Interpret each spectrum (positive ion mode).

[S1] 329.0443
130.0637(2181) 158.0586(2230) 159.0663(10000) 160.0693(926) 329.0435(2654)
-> Ranked ion formulas (unconfirmed): C14H15Cl2N2O3+, score 0.13. Small ions: 130.0637 C9H8N+. Elutes at 0.5 min.

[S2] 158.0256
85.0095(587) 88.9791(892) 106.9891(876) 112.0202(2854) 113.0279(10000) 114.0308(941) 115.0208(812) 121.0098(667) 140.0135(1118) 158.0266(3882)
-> Likely Cc1ncsc1CC(=O)O (C6H7NO2S, [M+H]+). Confidence 0.74. Elutes at 0.6 min.
Possible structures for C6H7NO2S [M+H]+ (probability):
  Cc1ncsc1CC(=O)O: 0.74
  something else: 0.26
Peak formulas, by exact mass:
  85.0095 C4H5S+ loss of C2H3NO2
  112.0202 C5H6NS+ loss of CH2O2
  115.0208 C5H7OS+ loss of HNCO
  158.0266 precursor

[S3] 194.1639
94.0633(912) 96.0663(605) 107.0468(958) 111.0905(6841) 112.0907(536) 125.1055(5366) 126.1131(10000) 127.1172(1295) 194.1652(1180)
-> Best ion formula, uncertain: C11H20N3+. The call may need more than this one scan. Confidence 0.63. Elutes at 1.2 min.
Peak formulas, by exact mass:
  94.0633 C6H8N+
  111.0905 C6H11N2+ loss of C5H9N
  125.1055 C7H13N2+ loss of C4H7N
  194.1652 precursor

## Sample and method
Organism or sample type: Tausonia pullulans
MS platform: impact HD
Preparation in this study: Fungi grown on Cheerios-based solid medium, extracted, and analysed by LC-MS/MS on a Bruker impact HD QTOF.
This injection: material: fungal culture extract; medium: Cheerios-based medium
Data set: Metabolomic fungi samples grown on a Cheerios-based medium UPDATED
Keywords: Metabolomic, fungi, Microbes, Cheerios
Repository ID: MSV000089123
